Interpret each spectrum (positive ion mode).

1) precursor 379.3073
133.0868 (100) <C6H13O3+>, 177.1133 (21) <C8H17O4+>,
239.1507 (17) <C10H23O6+ (C10H20 lost)>, 151.0971 (7) <C6H15O4+>,
195.1238 (6) <C8H19O5+ (C12H24O lost)>, 99.1173 (4) <C7H15+>
Interpretation: [M+H]+ of C20H42O6; a weak lead is 2-[2-[2-[2-(2-decoxyethoxy)ethoxy]ethoxy]ethoxy]ethanol, CCCCCCCCCCOCCOCCOCCOCCOCCO or something close to it. Likely class: Organooxygen compounds. Confidence 0.59. Elutes at 381 s.
Candidates for C20H42O6 [M+H]+, with the chance of each: 2-[2-[2-[2-(2-decoxyethoxy)ethoxy]ethoxy]ethoxy]ethanol, CCCCCCCCCCOCCOCCOCCOCCOCCO 59%; CCCCCCC(C)CCOCCOCCOCCOCCOCCO 3%; CCCCCC(C)CCCOCCOCCOCCOCCOCCO 3%; something else 35%

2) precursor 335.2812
133.0867 (100), 195.1239 (42) <C8H19O5+ (C10H20 lost)>,
177.1132 (15), 151.0975 (14) <C6H15O4+ (C12H24O lost)>,
107.0709 (11) <C4H11O3+>, 335.2802 (6) <C18H39O5+ (precursor)>,
141.1648 (5) <C10H21+ (C8H18O5 lost)>
Interpretation: [M+H]+ of C18H38O5; a weak lead is 2-[2-[2-(2-decoxyethoxy)ethoxy]ethoxy]ethanol, CCCCCCCCCCOCCOCCOCCOCCO or something close to it. Likely class: Organooxygen compounds. Confidence 0.63. Elutes at 389 s.
Candidates for C18H38O5 [M+H]+, with the chance of each: 2-[2-[2-(2-decoxyethoxy)ethoxy]ethoxy]ethanol, CCCCCCCCCCOCCOCCOCCOCCO 63%; 2-[2-[2-[2-(8-methylnonoxy)ethoxy]ethoxy]ethoxy]ethanol, CC(C)CCCCCCCOCCOCCOCCOCCO 5%; something else 32%

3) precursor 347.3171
151.0974 (100) <C6H15O4+ (C14H28 lost)>, 133.0868 (69),
107.0715 (11) <C4H11O3+>, 298.3145 (7),
97.1022 (7) <C7H13+>
Interpretation: [M+H]+ of C20H42O4; a weak lead is 2-[2-(2-tetradecoxyethoxy)ethoxy]ethanol, CCCCCCCCCCCCCCOCCOCCOCCO or something close to it. Likely class: Organooxygen compounds. Confidence 0.52. Elutes at 406 s.
Candidates for C20H42O4 [M+H]+, with the chance of each: 2-[2-(2-tetradecoxyethoxy)ethoxy]ethanol, CCCCCCCCCCCCCCOCCOCCOCCO 41%; something else 59%

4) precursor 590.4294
133.0867 (100), 291.2338 (69) <C19H31O2+>,
247.2072 (42) <C17H27O+>, 165.0920 (36) <C10H13O2+>,
177.1133 (25), 121.0656 (22) <C8H9O+>,
209.1183 (12) <C12H17O3+>, 147.0812 (9) <C10H11O+>,
149.0967 (9) <C10H13O+>, 590.4327 (9) <C31H60NO9+ (precursor)>,
447.2593 (7), 193.1236 (5) <C12H17O2+>,
273.2227 (5) <C19H29O+>, 163.1122 (5) <C11H15O+>,
335.2599 (5), 191.1077 (5) <C12H15O2+>,
471.2747 (5)
Interpretation: [M+NH4]+ of C31H56O9; a weak lead is CCCCCCCCCc1ccc(OCCOCCOCCOCCOCCOCCOCCOCCO)cc1 or something close to it. Confidence 0.52. Elutes at 412 s.
Candidates for C31H56O9 [M+NH4]+, with the chance of each: CCCCCCCCCc1ccc(OCCOCCOCCOCCOCCOCCOCCOCCO)cc1 32%; CCCCCCC(C)(C)c1ccc(OCCOCCOCCOCCOCCOCCOCCOCCO)cc1 6%; CCC(C)CCC(CC)c1ccc(OCCOCCOCCOCCOCCOCCOCCOCCO)cc1 4%; CCCCC(CCCC)c1ccc(OCCOCCOCCOCCOCCOCCOCCOCCO)cc1 4%; CCCCCC(C)(CC)c1ccc(OCCOCCOCCOCCOCCOCCOCCOCCO)cc1 3%; something else 51%

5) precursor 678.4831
133.0869 (100) <C6H13O3+>, 291.2342 (76) <C19H31O2+>,
247.2073 (41) <C17H27O+>, 177.1135 (26) <C8H17O4+>,
121.0657 (18) <C8H9O+>, 165.0918 (12) <C10H13O2+>,
147.0822 (11) <C10H11O+>, 135.0822 (7),
149.0972 (6) <C10H13O+>, 131.0716 (6) <C6H11O3+>,
209.1200 (6), 335.2639 (5),
175.0982 (5) <C8H15O4+>
Interpretation: [M+NH4]+ of C35H64O11; a weak lead is CCCCCCCCCc1ccc(OCCOCCOCCOCCOCCOCCOCCOCCOCCOCCO)cc1 or something close to it. Likely class: Phenol ethers. Confidence 0.52. Elutes at 415 s.
Candidates for C35H64O11 [M+NH4]+, with the chance of each: CCCCCCCCCc1ccc(OCCOCCOCCOCCOCCOCCOCCOCCOCCOCCO)cc1 34%; CC(C)CC(C)CC(C)c1ccc(OCCOCCOCCOCCOCCOCCOCCOCCOCCOCCO)cc1 6%; CCC(C)CCC(CC)c1ccc(OCCOCCOCCOCCOCCOCCOCCOCCOCCOCCO)cc1 6%; CCCCCCC(C)(C)c1ccc(OCCOCCOCCOCCOCCOCCOCCOCCOCCOCCO)cc1 4%; CC(C)CCCCCCc1ccc(OCCOCCOCCOCCOCCOCCOCCOCCOCCOCCO)cc1 3%; something else 47%

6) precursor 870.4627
135.0813 (100) <C9H11O+>, 191.1077 (19) <C12H15O2+>,
419.2218 (12), 325.1826 (11) <C21H25O3+>,
107.0497 (9) <C7H7O+>, 267.1401 (8) <C18H19O2+>,
173.0976 (7) <C12H13O+>, 475.2535 (4)
Interpretation: C54H64NO9+; most likely C54H60O9 as [M+NH4]+. No structure assigned. Confidence 0.83. Elutes at 416 s.
Candidates for C54H60O9 [M+NH4]+, with the chance of each: CC(C)(c1ccc(O)cc1)c1ccc(OCC(O)COc2ccc(C(C)(C)c3ccc(OCC(O)COc4ccc(C(C)(C)c5ccc(OCC6CO6)cc5)cc4)cc3)cc2)cc1 (in silico) 20%; CC1(C)c2ccc(cc2)OCC(O)COc2ccc(cc2)C(C)(C)c2ccc(cc2)OCC(O)COc2ccc(cc2)C(C)(C)c2ccc(cc2)OCC(O)COc2ccc1cc2 4%; something else 76%

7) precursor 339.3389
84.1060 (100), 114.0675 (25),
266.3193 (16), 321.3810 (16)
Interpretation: Tentative composition C21H43N2O+. A better scan would help confirm this. Some main peaks are unassigned, so the spectrum may be mixed. Elutes at 419 s.

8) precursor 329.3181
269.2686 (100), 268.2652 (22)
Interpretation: Ion formula C19H41N2O2+; adduct and structure open. A better scan would help confirm this. Some main peaks are unassigned, so the spectrum may be mixed. Elutes at 429 s.

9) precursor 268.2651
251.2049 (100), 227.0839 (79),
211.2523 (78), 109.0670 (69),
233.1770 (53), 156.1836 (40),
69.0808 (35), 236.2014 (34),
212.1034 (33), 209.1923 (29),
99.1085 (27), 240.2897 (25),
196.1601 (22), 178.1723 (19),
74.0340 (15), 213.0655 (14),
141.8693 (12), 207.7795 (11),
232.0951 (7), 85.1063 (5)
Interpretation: Tentative composition C17H34NO+. A better scan would help confirm this. Some main peaks are unassigned, so the spectrum may be mixed. Elutes at 432 s.

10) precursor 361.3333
151.0975 (100) <C6H15O4+>, 133.0868 (67),
107.0710 (16) <C4H11O3+>, 97.1020 (6) <C7H13+>,
324.3659 (6)
Interpretation: [M+H]+ of C21H44O4; a weak lead is 2-[2-(2-pentadecoxyethoxy)ethoxy]ethanol, CCCCCCCCCCCCCCCOCCOCCOCCO or something close to it. Confidence 0.52. Elutes at 437 s.
Candidates for C21H44O4 [M+H]+, with the chance of each: 2-[2-(2-pentadecoxyethoxy)ethoxy]ethanol, CCCCCCCCCCCCCCCOCCOCCOCCO 40%; something else 60%

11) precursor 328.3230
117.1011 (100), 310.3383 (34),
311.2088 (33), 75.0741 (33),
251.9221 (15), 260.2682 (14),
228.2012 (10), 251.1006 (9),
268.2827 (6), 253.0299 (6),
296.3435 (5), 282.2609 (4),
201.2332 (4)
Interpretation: Tentative composition C20H42NO2+. Some main peaks are unassigned, so the spectrum may be mixed. Elutes at 458 s.

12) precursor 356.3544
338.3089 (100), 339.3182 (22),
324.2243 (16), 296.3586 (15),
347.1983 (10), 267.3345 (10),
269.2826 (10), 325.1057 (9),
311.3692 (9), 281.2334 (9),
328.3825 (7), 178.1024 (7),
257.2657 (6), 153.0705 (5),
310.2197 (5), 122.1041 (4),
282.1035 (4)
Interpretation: Tentative composition C22H46NO2+. Some main peaks are unassigned, so the spectrum may be mixed. Elutes at 467 s.

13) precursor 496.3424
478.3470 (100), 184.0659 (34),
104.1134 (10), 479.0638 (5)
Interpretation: Tentative composition C24H51NO7P+. Some main peaks are unassigned, so the spectrum may be mixed. Elutes at 469 s.

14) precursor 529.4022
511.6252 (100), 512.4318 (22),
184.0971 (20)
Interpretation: Ion formula C32H53N2O4+; adduct and structure open. A better scan would help confirm this. Some main peaks are unassigned, so the spectrum may be mixed. Elutes at 478 s.

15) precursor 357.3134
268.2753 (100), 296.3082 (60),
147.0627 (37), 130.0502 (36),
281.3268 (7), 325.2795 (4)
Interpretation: Ion formula C20H41N2O3+; adduct and structure open. A better scan would help confirm this. Elutes at 481 s.

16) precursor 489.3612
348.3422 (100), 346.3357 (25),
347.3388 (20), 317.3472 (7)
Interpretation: Tentative composition C30H49O5+. A better scan would help confirm this. Some main peaks are unassigned, so the spectrum may be mixed. Elutes at 486 s.

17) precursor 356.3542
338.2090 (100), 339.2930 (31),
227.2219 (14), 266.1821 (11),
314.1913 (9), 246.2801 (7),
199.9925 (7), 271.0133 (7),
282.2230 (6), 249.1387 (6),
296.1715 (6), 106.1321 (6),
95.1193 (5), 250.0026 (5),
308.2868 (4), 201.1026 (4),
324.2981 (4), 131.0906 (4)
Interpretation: Tentative composition C22H46NO2+. Some main peaks are unassigned, so the spectrum may be mixed. Elutes at 498 s.

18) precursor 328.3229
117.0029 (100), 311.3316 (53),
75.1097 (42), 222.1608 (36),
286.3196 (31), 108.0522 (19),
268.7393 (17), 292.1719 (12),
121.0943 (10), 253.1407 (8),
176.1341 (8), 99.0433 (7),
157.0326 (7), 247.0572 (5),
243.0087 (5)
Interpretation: Ion formula C20H42NO2+; adduct and structure open. Some main peaks are unassigned, so the spectrum may be mixed. Elutes at 500 s.

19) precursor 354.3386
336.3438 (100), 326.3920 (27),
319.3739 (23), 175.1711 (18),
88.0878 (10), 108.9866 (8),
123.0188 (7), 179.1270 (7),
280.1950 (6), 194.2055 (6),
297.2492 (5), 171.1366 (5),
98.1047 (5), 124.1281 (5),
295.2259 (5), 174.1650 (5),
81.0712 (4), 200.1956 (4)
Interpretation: Tentative composition C22H44NO2+. Some main peaks are unassigned, so the spectrum may be mixed. Elutes at 502 s.

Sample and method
Sample origin: Homo sapiens
Mass spectrometer: LTQ Orbitrap Velos
Preparation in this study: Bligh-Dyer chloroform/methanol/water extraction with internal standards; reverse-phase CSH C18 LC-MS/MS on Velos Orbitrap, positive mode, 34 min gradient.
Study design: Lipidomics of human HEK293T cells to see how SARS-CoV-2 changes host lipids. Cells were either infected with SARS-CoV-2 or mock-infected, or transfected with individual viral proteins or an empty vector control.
Strain: HEK293T
Material: cells
Treatment: viral protein M plasmid
Time: 48 h
Data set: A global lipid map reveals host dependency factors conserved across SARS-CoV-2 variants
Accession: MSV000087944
